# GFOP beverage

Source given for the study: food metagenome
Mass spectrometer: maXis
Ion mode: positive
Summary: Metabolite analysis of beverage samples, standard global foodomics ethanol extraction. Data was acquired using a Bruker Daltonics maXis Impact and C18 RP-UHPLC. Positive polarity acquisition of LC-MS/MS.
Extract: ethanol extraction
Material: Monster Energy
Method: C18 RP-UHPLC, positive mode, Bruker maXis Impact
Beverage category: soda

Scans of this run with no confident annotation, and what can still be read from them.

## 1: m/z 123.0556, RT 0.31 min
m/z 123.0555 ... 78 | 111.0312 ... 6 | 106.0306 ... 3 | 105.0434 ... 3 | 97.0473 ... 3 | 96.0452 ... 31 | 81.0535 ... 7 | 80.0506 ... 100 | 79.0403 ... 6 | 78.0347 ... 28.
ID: Tentatively Nicotinamide, NC(=O)c1cccnc1 (C6H6N2O, [M+H]+). The call may need more than this one scan. Estimated probability 0.67.
Chance of each structure for C6H6N2O [M+H]+: Nicotinamide, NC(=O)c1cccnc1 (0.67) | other (0.33)
Assigned peaks: 78.0347 = C5H4N+ loss of CH3NO | 80.0506 = C5H6N+ loss of HNCO | 96.0452 = C5H6NO+ loss of HCN | 123.0555 = C6H7N2O+ (precursor)

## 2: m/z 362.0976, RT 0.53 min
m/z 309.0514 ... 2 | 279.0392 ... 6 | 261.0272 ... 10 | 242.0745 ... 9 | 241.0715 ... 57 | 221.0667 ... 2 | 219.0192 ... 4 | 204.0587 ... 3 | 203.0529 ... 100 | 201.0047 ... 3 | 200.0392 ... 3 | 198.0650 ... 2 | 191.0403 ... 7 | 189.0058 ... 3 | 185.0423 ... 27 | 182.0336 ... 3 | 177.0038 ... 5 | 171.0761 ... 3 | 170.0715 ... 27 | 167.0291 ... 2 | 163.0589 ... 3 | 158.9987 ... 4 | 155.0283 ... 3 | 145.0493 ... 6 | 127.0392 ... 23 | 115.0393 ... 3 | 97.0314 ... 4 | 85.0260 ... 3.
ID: By mass alone: 170.0715 C10H8N3+, 127.0392 C6H7O3+.

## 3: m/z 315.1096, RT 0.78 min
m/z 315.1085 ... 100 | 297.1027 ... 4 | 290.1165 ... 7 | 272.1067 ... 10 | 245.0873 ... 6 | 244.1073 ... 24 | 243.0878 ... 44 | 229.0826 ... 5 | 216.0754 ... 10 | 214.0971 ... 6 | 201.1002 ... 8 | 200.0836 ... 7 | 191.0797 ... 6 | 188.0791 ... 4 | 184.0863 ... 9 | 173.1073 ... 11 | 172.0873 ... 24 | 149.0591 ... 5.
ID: Tentatively Cc1cc2nc3c(=O)[nH]c(=O)nc-3n(CCC(=O)O)c2cc1C (C15H14N4O4, [M+H]+). Estimated probability 0.58.
Chance of each structure for C15H14N4O4 [M+H]+: Cc1cc2nc3c(=O)[nH]c(=O)nc-3n(CCC(=O)O)c2cc1C (0.58) | Cc1cc2nc3c(=O)[nH]c(=O)nc-3n(CC(O)C=O)c2cc1C (0.19) | other (0.23)
Assigned peaks: 149.0591 = C7H7N3O+• | 172.0873 = C10H10N3+ | 173.1073 = C11H13N2+ | 200.0836 = C13H12O2+• | 243.0878 = C12H11N4O2+ loss of C3H4O2 | 315.1085 = C15H15N4O4+ (precursor)

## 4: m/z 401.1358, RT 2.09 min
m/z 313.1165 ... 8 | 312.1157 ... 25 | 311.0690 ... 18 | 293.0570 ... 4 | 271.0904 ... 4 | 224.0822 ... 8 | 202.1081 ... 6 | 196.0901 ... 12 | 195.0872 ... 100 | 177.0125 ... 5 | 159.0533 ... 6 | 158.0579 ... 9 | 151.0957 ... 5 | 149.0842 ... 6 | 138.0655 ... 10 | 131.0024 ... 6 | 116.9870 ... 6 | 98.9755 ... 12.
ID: Ranked ion formulas (unconfirmed): C15H26N2NaO7S+, score 0.17.

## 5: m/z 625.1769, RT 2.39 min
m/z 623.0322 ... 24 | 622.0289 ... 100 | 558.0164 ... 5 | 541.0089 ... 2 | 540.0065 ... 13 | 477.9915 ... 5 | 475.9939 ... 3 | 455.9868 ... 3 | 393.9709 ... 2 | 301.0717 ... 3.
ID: Ion formula C28H33O16+; adduct and structure open. Much of the strong signal is not assigned to this ion.

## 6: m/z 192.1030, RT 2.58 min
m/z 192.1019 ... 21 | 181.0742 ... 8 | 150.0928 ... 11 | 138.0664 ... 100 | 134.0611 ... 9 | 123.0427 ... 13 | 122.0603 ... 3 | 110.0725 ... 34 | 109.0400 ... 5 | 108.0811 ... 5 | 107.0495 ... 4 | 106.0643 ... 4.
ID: Ion formula probably C11H14NO2+. A better scan would help confirm this.

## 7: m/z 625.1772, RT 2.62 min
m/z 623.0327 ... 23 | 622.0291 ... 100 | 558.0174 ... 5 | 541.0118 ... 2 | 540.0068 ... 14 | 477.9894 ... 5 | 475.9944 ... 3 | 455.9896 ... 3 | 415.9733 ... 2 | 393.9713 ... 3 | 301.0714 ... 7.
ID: Ion formula C28H33O16+; adduct and structure open. Much of the strong signal is not assigned to this ion.

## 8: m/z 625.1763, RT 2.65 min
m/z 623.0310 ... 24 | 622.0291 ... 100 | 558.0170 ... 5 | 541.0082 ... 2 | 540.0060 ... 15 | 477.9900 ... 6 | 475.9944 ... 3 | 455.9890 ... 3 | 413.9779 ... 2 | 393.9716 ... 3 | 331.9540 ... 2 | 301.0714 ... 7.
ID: Ion formula C28H33O16+; adduct and structure open. Much of the strong signal is not assigned to this ion.

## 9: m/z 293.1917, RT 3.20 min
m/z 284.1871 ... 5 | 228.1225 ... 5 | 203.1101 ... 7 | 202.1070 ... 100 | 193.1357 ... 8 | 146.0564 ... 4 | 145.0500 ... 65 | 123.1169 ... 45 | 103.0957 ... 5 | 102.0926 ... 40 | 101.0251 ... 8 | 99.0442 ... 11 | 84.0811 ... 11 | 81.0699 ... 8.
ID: By mass alone: 123.1169 C9H15+, 84.0811 C5H10N+, 81.0699 C6H9+.

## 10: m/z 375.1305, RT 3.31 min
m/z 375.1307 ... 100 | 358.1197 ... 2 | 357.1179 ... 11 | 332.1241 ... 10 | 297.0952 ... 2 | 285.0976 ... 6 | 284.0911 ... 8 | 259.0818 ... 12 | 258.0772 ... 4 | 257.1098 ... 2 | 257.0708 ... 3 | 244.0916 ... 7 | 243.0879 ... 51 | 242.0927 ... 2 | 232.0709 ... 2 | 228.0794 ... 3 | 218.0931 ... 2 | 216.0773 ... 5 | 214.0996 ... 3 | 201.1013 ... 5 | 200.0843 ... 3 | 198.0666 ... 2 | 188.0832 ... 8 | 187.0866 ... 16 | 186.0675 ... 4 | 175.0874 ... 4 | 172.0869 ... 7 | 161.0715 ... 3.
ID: Ion C17H19N4O6+, likely [M+H]+ of C17H18N4O6; structure open. Estimated probability 0.73.
Chance of each structure for C17H18N4O6 [M+H]+: 1-(a-ribofuranosyl)-lumichrome, Cc1cc2nc3c(=O)[nH]c(=O)n(C4OC(CO)C(O)C4O)c3nc2cc1C (0.22) | Vitamin B2 aldehyde, Cc1cc2nc3c(=O)[nH]c(=O)nc-3n(CC(O)C(O)C(O)C=O)c2cc1C (0.13) | other (0.65)
Assigned peaks: 161.0715 = C9H9N2O+ | 172.0869 = C10H10N3+ | 175.0874 = C10H11N2O+ | 186.0675 = C10H8N3O+ | 187.0866 = C11H11N2O+ | 188.0832 = C10H10N3O+ | 198.0666 = C11H8N3O+ | 216.0773 = C11H10N3O2+ | 242.0927 = C13H12N3O2+ | 243.0879 = C12H11N4O2+ | 258.0772 = C14H12NO4+ | 284.0911 = C14H12N4O3+• | 332.1241 = C16H18N3O5+ loss of HNCO | 375.1307 = C17H19N4O6+ (precursor)

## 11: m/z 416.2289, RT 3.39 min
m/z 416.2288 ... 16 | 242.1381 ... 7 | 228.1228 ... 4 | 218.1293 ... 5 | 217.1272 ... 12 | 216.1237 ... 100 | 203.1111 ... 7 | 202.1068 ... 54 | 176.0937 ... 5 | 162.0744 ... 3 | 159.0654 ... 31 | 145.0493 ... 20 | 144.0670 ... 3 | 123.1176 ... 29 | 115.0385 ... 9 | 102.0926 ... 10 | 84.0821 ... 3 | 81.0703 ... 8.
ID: By mass alone: 123.1176 C9H15+, 81.0703 C6H9+.

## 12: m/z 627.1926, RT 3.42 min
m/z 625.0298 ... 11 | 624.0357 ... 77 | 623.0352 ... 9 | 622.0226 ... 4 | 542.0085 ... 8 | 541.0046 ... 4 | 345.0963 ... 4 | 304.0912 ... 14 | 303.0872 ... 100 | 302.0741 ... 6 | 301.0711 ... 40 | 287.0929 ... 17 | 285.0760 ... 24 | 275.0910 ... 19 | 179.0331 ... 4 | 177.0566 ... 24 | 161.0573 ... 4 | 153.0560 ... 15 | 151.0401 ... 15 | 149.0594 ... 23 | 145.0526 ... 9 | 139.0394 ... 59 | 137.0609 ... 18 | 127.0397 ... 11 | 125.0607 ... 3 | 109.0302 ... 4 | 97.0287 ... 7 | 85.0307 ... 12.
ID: Losses from the precursor: C12H20O10 to 303.0872. By mass alone: 139.0394 C7H7O3+, 127.0397 C6H7O3+, 97.0287 C5H5O2+.

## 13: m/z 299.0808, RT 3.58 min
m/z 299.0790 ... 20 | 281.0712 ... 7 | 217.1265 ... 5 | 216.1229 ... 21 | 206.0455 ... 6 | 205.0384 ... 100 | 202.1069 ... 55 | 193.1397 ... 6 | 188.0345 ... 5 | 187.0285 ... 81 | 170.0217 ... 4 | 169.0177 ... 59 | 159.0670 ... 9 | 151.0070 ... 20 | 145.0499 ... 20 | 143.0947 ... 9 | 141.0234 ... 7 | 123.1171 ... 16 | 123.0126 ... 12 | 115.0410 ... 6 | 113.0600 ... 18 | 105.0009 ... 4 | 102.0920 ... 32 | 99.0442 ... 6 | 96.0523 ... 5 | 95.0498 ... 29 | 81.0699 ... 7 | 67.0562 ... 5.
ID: By mass alone: 159.0670 C8H7N4+, 145.0499 C6H9O4+, 123.1171 C9H15+, 113.0600 C6H9O2+, 102.0920 C5H12NO+, 99.0442 C5H7O2+, 95.0498 C6H7O+, 81.0699 C6H9+.

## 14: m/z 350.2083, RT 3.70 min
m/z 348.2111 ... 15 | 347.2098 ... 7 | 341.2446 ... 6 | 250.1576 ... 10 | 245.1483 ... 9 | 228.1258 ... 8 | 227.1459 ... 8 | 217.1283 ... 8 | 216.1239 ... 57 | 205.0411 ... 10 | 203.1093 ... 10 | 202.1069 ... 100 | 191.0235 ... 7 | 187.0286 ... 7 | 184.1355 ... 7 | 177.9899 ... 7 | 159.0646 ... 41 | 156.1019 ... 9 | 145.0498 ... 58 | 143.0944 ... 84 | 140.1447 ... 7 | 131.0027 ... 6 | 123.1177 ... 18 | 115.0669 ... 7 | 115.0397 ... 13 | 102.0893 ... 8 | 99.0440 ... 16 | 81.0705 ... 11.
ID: By mass alone: 156.1019 C8H14NO2+, 145.0498 C6H9O4+, 123.1177 C9H15+, 115.0397 C5H7O3+, 99.0440 C5H7O2+, 81.0705 C6H9+.

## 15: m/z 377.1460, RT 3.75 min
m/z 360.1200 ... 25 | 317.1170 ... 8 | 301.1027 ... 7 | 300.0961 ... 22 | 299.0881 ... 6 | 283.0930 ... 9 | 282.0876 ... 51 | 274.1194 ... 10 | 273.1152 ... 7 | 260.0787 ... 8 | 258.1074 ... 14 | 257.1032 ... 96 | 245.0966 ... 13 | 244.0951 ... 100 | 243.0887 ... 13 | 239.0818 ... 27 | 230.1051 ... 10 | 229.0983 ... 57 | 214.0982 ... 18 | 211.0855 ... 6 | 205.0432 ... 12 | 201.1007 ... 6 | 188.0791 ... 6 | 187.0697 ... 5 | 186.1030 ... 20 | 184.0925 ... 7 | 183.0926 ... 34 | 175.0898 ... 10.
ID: Likely Riboflavin, Cc1cc2nc3c(=O)[nH]c(=O)nc-3n(CC(O)C(O)C(O)CO)c2cc1C (C17H20N4O6, [M+H]+). Estimated probability 0.77.
Chance of each structure for C17H20N4O6 [M+H]+: Riboflavin, Cc1cc2nc3c(=O)[nH]c(=O)nc-3n(CC(O)C(O)C(O)CO)c2cc1C (0.77) | other (0.23)
Assigned peaks: 183.0926 = C12H11N2+ | 184.0925 = C4H14N3O5+ | 186.1030 = C11H12N3+ | 214.0982 = C12H12N3O+ | 229.0983 = C13H13N2O2+ | 239.0818 = C14H11N2O2+ | 243.0887 = C12H11N4O2+ from *n1c2nc(=O)[nH]c(=O)c-2nc2cc(C)c(C)cc21 | 244.0951 = C11H16O6+• | 274.1194 = C14H16N3O3+ | 282.0876 = C15H12N3O3+ loss of C2H9NO3 | 360.1200 = C17H18N3O6+ loss of NH3

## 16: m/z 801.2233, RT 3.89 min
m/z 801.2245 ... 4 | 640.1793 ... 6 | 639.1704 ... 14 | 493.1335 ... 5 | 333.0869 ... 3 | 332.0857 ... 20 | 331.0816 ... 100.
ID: Tentatively COc1cc(-c2[o+]c3cc(O)cc(OC4OC(COC(=O)C=Cc5ccc(O)cc5)C(O)C(O)C4O)c3cc2OC2OC(CO)C(O)C(O)C2O)cc(OC)c1O or a related isomer (C38H41O19, [M]+). Estimated probability 0.50.
Chance of each structure for C38H41O19 [M]+: COc1cc(-c2[o+]c3cc(O)cc(OC4OC(CO)C(O)C(O)C4O)c3cc2OC2OC(COC(=O)C=Cc3ccc(O)cc3)C(O)C(O)C2O)cc(OC)c1O (0.17) | COc1cc(-c2[o+]c3cc(O)cc(OC4OC(COC(=O)C=Cc5ccc(O)cc5)C(O)C(O)C4O)c3cc2OC2OC(CO)C(O)C(O)C2O)cc(OC)c1O (0.10) | other (0.73)
Assigned peaks: 331.0816 = C17H15O7+ | 639.1704 = C32H31O14+ | 801.2245 = C38H41O19+ (precursor)

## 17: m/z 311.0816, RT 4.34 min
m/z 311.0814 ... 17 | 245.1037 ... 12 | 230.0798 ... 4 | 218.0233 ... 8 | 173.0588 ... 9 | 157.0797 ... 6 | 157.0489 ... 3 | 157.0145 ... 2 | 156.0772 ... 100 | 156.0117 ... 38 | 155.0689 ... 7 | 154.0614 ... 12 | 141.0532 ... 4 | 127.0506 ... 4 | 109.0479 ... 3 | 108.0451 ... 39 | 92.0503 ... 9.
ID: Likely Sulfadimethoxine, COc1cc(NS(=O)(=O)c2ccc(N)cc2)nc(OC)n1 (C12H14N4O4S, [M+H]+). Estimated probability 0.79.
Chance of each structure for C12H14N4O4S [M+H]+: Sulfadimethoxine, COc1cc(NS(=O)(=O)c2ccc(N)cc2)nc(OC)n1 (0.79) | sulphamoprine, COc1cc(OC)nc(NS(=O)(=O)c2ccc(N)cc2)n1 (0.09) | Sulfadoxine, COc1ncnc(NS(=O)(=O)c2ccc(N)cc2)c1OC (0.05) | other (0.07)
Assigned peaks: 92.0503 = C6H6N+ from *c1ccc(N)cc1 | 108.0451 = C6H6NO+ | 127.0506 = C5H7N2O2+ | 154.0614 = C6H8N3O2+ from *Nc1cc(OC)nc(OC)n1 | 156.0117 = C6H6NO2S+ from *S(=O)(=O)c1ccc(N)cc1 | 156.0772 = C6H10N3O2+ from *Nc1cc(OC)nc(OC)n1 | 218.0233 = C6H8N3O4S+ from *S(=O)(=O)Nc1cc(OC)nc(OC)n1 | 245.1037 = C12H13N4O2+ loss of H2O2S | 311.0814 = C12H15N4O4S+ (precursor)

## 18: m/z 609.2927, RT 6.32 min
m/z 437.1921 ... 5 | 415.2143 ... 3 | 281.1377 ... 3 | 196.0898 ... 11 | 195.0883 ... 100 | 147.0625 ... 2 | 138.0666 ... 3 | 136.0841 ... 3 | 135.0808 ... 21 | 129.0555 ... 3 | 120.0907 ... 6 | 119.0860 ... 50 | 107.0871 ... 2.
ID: By mass alone: 135.0808 C9H11O+, 119.0860 C9H11+.

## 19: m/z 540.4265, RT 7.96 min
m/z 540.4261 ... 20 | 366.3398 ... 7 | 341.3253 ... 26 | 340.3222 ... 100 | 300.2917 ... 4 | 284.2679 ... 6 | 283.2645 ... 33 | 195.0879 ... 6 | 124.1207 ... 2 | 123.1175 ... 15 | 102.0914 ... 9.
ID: Ion C31H58NO6+, likely [M+H]+ of C31H57NO6; structure open. Class: Fatty Acyls. Estimated probability 0.81.
Chance of each structure for C31H57NO6 [M+H]+: CCCCCCCCCCCCCCCC(=O)OCCN1C(C)(C)CC(OC(=O)CCC(=O)O)CC1(C)C (in silico) (0.23) | other (0.77)
Assigned peaks: 102.0914 = C5H12NO+ | 123.1175 = C9H15+ | 195.0879 = C7H15O6+ | 283.2645 = C18H35O2+ | 340.3222 = C21H42NO2+ | 540.4261 = C31H58NO6+ (precursor)
